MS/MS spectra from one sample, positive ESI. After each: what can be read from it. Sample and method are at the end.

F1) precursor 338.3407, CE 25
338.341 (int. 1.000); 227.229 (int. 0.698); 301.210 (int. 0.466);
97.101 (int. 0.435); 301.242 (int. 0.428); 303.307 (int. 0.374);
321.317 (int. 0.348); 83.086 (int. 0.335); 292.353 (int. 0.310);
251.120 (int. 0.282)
Ion formula probably C22H44NO+. Retention 27 s.

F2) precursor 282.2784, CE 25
282.278 (int. 1.000) (C18H36NO+ precursor); 265.252 (int. 0.170) (C18H33O+ loss of NH3); 247.241 (int. 0.160);
83.086 (int. 0.127) (C6H11+ loss of C12H25NO); 97.101 (int. 0.122) (C7H13+ loss of C11H23NO); 128.106 (int. 0.091) (C7H14NO+ loss of C11H22);
121.101 (int. 0.083) (C9H13+ loss of C9H23NO); 114.091 (int. 0.070) (C6H12NO+ loss of C12H24); 95.086 (int. 0.069) (C7H11+ loss of C11H25NO);
100.075 (int. 0.057) (C5H10NO+ loss of C13H26)
Likely formula C18H35NO ([M+H]+, ion C18H36NO+). Likely class: Fatty Acyls. Confidence 0.73. Retention 25 s.

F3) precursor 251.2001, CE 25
251.200 (int. 1.000) (C16H27O2+ precursor); 233.189 (int. 0.420); 215.180 (int. 0.262) (C16H23+ loss of 2 H2O);
121.101 (int. 0.235) (C9H13+ loss of C7H14O2); 95.086 (int. 0.210) (C7H11+ loss of C9H16O2); 93.070 (int. 0.205) (C7H9+ loss of C9H18O2);
191.180 (int. 0.202) (C14H23+ loss of C2H4O2); 119.085 (int. 0.185) (C9H11+ loss of C7H16O2); 133.101 (int. 0.182) (C10H13+ loss of C6H14O2);
113.096 (int. 0.177) (C7H13O+ loss of C9H14O)
The ion is C16H27O2+. Confidence 1.00. Retention 25 s.
Ranked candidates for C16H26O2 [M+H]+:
Sclareolide, CC1(C)CCCC2(C)C1CCC1(C)OC(=O)CC12 (0.05)
none of these (0.95)

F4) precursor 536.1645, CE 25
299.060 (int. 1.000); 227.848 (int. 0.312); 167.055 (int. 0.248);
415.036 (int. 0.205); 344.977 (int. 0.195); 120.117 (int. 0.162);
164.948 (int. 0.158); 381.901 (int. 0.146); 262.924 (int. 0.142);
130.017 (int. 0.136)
Reads as siloxane background ion. Confidence 0.95. Retention 26 s.

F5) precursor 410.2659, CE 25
155.010 (int. 1.000) (C3H8O5P+); 301.220 (int. 0.531); 111.110 (int. 0.134);
239.237 (int. 0.128) (C16H31O+ loss of C3H10NO5P)
Ion formula probably C19H41NO6P+. Confidence 0.61. Retention 22 s.

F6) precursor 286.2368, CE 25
251.200 (int. 1.000) (C16H27O2+ loss of H2O + NH3); 269.210 (int. 0.652); 227.138 (int. 0.241);
155.143 (int. 0.230) (C10H19O+ loss of C6H13NO2); 141.128 (int. 0.200) (C9H17O+ loss of C7H15NO2); 233.190 (int. 0.173) (C16H25O+ loss of 2 H2O + NH3);
223.205 (int. 0.122) (C15H27O+ loss of CH5NO2); 85.102 (int. 0.120) (C6H13+); 227.116 (int. 0.120);
251.128 (int. 0.110)
Likely formula C16H28O3 ([M+NH4]+, ion C16H32NO3+). Confidence 0.82. Retention 29 s.

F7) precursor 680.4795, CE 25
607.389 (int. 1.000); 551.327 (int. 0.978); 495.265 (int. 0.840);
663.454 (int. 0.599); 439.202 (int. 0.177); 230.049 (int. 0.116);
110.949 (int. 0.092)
The ion is C42H67NO4P+. Retention 31 s.

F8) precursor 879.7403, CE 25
879.738 (int. 1.000) (C55H100NaO6+ precursor); 623.504 (int. 0.067) (C39H68NaO4+); 597.487 (int. 0.063);
577.517 (int. 0.058) (C35H70NaO4+); 606.552 (int. 0.057); 578.522 (int. 0.056);
580.536 (int. 0.054); 605.544 (int. 0.042); 579.532 (int. 0.032) (C35H72NaO4+);
599.500 (int. 0.031) (C37H68NaO4+)
Likely formula C55H100O6 ([M+Na]+, ion C55H100NaO6+). Likely class: Glycerolipids. A better scan would help confirm this. Confidence 0.87. Retention 28 s.

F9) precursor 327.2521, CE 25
327.253 (int. 1.000) (C19H35O4+ precursor); 95.086 (int. 0.400) (C7H11+); 301.239 (int. 0.365) (C17H33O4+ loss of C2H2);
109.101 (int. 0.334) (C8H13+); 271.226 (int. 0.302); 81.070 (int. 0.299) (C6H9+);
133.086 (int. 0.247); 123.116 (int. 0.225) (C9H15+); 98.985 (int. 0.217);
89.060 (int. 0.210)
Ion formula probably C19H35O4+. Confidence 0.81. Retention 28 s.

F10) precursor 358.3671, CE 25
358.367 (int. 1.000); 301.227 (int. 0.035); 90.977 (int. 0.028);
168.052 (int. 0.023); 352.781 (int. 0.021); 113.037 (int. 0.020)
Ion formula probably C22H48NO2+. Retention 29 s.

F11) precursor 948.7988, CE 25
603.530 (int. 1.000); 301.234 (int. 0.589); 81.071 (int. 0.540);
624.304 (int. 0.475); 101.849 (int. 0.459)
Ion formula probably C61H106NO6+. Retention 26 s.

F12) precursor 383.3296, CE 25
383.330 (int. 1.000) (C27H43O+ precursor); 81.070 (int. 0.042) (C6H9+); 95.086 (int. 0.021) (C7H11+);
109.102 (int. 0.016) (C8H13+); 247.241 (int. 0.015)
Likely formula C27H42O ([M+H]+, ion C27H43O+). Confidence 0.74. Retention 31 s.
Ranked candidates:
3,5-cholestadien-7-one, CC(C)CCCC(C)C1CCC2C3C(=O)C=C4C=CCCC4(C)C3CCC12C as [M+H]+ (0.33)
CC(C)CCCC(C)C1CCC2C3C(C=O)=C4C=CCCC4(C)C3CCC12C as [M+H]+ (0.11)
7-Oxocholesterol, CC(C)CCCC(C)C1CCC2C3C(=O)C=C4CC(O)CCC4(C)C3CCC12C as [M+H-H2O]+ (0.10)
none of these (0.46)

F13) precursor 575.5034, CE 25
575.503 (int. 1.000) (C37H67O4+ precursor); 81.070 (int. 0.250) (C6H9+); 95.086 (int. 0.229) (C7H11+);
109.101 (int. 0.200) (C8H13+); 123.117 (int. 0.132) (C9H15+); 263.235 (int. 0.095);
305.137 (int. 0.094); 83.086 (int. 0.089) (C6H11+); 85.102 (int. 0.085) (C6H13+);
395.469 (int. 0.078)
Ion formula probably C37H67O4+. Retention 28 s.

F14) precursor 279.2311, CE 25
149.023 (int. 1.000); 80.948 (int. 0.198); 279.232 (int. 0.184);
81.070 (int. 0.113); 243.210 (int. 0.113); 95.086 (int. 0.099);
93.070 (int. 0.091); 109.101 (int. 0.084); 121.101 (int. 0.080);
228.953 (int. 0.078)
The ion is C18H31O2+. The spectrum may be mixed. Retention 28 s.

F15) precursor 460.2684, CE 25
119.085 (int. 1.000) (C9H11+); 135.080 (int. 0.240) (C9H11O+); 301.215 (int. 0.130) (C20H29O2+ loss of C6H9NO4);
405.183 (int. 0.084); 377.187 (int. 0.072); 301.247 (int. 0.070);
313.272 (int. 0.070); 112.851 (int. 0.058)
Ion formula probably C26H38NO6+. A better scan would help confirm this. Confidence 0.85. Retention 30 s.

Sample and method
Source: Mus musculus
Mass spectrometer: Thermo Q Exactive Plus Orbitrap
Sample: genotype: wild type; material: liver; method: positive mode, reversed phase C18; treatment: 24 h fasting, no NAC; chromatography: Reversed phase; ACQUITY UPLC CSH C18 (100 x 2.1mm,1.7um)
Dataset: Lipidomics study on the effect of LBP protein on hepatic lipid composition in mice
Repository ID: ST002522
